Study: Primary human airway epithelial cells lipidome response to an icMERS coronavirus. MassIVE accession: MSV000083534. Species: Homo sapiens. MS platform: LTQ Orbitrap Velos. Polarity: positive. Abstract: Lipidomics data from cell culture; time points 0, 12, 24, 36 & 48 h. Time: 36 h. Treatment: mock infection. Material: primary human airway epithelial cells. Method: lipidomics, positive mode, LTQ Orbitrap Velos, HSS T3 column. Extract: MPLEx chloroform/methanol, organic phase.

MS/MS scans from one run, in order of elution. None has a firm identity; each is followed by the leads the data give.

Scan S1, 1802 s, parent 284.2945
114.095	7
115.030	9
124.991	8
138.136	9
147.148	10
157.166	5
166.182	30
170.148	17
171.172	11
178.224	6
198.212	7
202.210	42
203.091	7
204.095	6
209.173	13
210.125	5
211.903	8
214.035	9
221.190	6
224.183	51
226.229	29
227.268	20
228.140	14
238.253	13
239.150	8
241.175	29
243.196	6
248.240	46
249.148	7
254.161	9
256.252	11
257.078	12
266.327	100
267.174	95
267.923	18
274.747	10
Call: Tentative composition C18H38NO+.

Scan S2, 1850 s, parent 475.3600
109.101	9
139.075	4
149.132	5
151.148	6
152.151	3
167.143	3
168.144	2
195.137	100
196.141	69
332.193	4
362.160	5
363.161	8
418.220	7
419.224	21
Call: By mass alone: 151.148 C11H19+, 109.101 C8H13+. Formula: undetermined. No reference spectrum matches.

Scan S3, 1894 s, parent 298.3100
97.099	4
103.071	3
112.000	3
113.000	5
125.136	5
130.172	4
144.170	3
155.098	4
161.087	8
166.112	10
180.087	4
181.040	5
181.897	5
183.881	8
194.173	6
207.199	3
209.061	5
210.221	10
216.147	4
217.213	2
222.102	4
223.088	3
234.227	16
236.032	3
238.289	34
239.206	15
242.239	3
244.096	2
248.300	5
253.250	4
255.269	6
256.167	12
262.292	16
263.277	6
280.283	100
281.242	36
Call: Tentative composition C19H40NO+.

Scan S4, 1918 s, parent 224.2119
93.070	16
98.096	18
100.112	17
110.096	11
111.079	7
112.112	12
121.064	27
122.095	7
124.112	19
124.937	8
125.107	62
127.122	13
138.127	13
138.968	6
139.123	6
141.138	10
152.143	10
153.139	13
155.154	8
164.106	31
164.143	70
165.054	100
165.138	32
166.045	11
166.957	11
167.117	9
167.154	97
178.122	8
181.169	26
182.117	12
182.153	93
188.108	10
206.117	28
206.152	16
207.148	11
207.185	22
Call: Likely formula C13H25N3 ([M+H]+, ion C13H26N3+).
Possible structures for C13H25N3 [M+H]+ (probability): CC(C)C1N2CC3(C)CN1CC(C)(C2)C3N, p=0.11 | none of these, p=0.89
Fragment ions: 93.070: C7H9+ | 98.096: C6H12N+ | 100.112: C6H14N+ | 110.096: C7H12N+ | 112.112: C7H14N+ | 122.095: C8H12N+ | 124.112: C8H14N+ | 125.107: C7H13N2+ loss of C6H13N | 127.122: C7H15N2+ loss of C6H11N | 138.127: C9H16N+ loss of C4H10N2 | 139.123: C8H15N2+ loss of C5H11N | 141.138: C8H17N2+ loss of C5H9N | 152.143: C10H18N+ loss of C3H8N2 | 153.139: C9H17N2+ loss of C4H9N | 155.154: C9H19N2+ loss of C4H7N | 164.143: C11H18N+ loss of C2H8N2 | 165.138: C10H17N2+ loss of C3H9N | 167.154: C10H19N2+ loss of C3H7N | 181.169: C11H21N2+ loss of C2H5N | 207.185: C13H23N2+ loss of NH3

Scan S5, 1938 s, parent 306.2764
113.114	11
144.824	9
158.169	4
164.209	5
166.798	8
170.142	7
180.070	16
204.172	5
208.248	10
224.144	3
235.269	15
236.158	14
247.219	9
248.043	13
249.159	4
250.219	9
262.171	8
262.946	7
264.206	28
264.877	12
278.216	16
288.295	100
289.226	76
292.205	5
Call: Tentative composition C18H37NNaO+. Another ion of the same compound would help confirm this. Some main peaks are unassigned, so the spectrum may be mixed.

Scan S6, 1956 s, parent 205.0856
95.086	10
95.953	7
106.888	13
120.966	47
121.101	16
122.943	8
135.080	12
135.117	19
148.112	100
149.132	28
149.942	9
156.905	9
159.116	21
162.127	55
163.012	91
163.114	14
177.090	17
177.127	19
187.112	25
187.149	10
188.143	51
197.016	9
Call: Tentative composition C12H13O3+. The call may need more than this one scan.

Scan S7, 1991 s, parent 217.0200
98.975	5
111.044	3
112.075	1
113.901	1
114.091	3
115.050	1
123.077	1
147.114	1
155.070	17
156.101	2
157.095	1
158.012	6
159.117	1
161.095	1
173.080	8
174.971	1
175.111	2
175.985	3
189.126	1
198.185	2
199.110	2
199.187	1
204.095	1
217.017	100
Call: Formula: undetermined. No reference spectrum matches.

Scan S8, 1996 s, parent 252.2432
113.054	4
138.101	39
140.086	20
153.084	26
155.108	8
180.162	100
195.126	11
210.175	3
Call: Likely formula C15H29N3 ([M+H]+, ion C15H30N3+). This scan alone may not settle the call.

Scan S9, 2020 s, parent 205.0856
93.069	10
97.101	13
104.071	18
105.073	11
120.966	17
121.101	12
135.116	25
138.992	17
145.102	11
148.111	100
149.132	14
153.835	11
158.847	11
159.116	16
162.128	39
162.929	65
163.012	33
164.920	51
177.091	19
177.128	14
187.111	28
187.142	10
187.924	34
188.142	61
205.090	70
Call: Tentative composition C12H13O3+. The call may need more than this one scan.

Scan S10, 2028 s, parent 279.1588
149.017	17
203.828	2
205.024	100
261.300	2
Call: Tentative composition C16H23O4+. Another ion of the same compound would help confirm this. Some main peaks are unassigned, so the spectrum may be mixed.

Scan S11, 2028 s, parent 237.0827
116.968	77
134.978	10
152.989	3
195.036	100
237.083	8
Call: Likely calcium adduct ion: CaC8H21O3S+.

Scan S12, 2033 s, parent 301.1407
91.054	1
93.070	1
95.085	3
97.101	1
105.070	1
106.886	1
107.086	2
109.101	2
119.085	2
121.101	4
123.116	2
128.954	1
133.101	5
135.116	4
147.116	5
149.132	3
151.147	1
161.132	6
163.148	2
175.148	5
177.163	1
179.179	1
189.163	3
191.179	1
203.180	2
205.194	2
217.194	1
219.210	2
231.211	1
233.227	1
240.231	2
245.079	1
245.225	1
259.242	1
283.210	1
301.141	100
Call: Likely formula C16H22O4 ([M+Na]+, ion C16H22NaO4+).
Possible structures for C16H22O4 [M+Na]+ (probability): Diisobutyl phthalate, CC(C)COC(=O)c1ccccc1C(=O)OCC(C)C, p=0.22 | Dibutyl terephthalate, CCCCOC(=O)c1ccc(C(=O)OCCCC)cc1, p=0.08 | none of these, p=0.70
Fragment ions: 91.054: C7H7+ | 93.070: C7H9+ | 95.085: C7H11+ | 97.101: C7H13+ | 105.070: C8H9+ | 107.086: C8H11+ | 109.101: C8H13+ | 119.085: C9H11+ | 121.101: C9H13+ | 123.116: C9H15+ | 133.101: C10H13+ | 135.116: C10H15+ | 147.116: C11H15+ | 149.132: C11H17+ | 161.132: C12H17+ | 163.148: C12H19+ | 175.148: C13H19+ | 177.163: C13H21+ | 189.163: C14H21+ | 245.079: C12H14NaO4+ loss of C4H8 | 301.141: C16H22NaO4+ (precursor)

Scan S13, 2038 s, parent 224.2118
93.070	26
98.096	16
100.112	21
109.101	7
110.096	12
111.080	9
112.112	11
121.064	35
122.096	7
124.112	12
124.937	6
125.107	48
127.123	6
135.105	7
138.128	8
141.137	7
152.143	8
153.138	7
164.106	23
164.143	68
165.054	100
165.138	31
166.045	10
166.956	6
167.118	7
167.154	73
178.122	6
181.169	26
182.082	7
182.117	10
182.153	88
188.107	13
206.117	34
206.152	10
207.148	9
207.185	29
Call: Tentative composition C13H26N3+. The call may need more than this one scan.
Fragment ions: 93.070: C7H9+ | 98.096: C6H12N+ | 100.112: C6H14N+ | 109.101: C8H13+ | 110.096: C7H12N+ | 112.112: C7H14N+ | 122.096: C8H12N+ | 124.112: C8H14N+ | 125.107: C7H13N2+ loss of C6H13N | 127.123: C7H15N2+ loss of C6H11N | 138.128: C9H16N+ loss of C4H10N2 | 141.137: C8H17N2+ loss of C5H9N | 152.143: C10H18N+ loss of C3H8N2 | 153.138: C9H17N2+ loss of C4H9N | 164.143: C11H18N+ loss of C2H8N2 | 165.138: C10H17N2+ loss of C3H9N | 167.154: C10H19N2+ loss of C3H7N | 181.169: C11H21N2+ loss of C2H5N | 207.185: C13H23N2+ loss of NH3

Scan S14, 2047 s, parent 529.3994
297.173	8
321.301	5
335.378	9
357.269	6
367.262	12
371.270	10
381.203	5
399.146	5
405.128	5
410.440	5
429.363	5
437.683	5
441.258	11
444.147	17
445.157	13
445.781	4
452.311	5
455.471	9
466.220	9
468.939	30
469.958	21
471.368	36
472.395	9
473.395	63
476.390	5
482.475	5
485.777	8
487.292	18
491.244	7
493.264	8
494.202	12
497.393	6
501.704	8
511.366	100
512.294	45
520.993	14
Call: Tentative composition C32H53N2O4+.

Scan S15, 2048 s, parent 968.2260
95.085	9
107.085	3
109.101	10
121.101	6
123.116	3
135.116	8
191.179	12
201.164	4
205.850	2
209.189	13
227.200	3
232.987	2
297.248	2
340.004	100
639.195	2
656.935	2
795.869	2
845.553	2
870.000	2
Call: By mass alone: 135.116 C10H15+, 121.101 C9H13+, 109.101 C8H13+, 95.085 C7H11+. Formula: undetermined. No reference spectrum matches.

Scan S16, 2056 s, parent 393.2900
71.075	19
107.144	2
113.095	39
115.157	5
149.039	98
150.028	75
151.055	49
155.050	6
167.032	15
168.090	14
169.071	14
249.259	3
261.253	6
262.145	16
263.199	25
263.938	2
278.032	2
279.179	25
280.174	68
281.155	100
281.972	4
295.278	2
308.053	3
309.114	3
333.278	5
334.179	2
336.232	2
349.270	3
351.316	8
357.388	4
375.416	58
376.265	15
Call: Neutral losses: NH3 to 376.265. By mass alone: 151.055 C12H7+. Formula: undetermined. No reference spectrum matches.
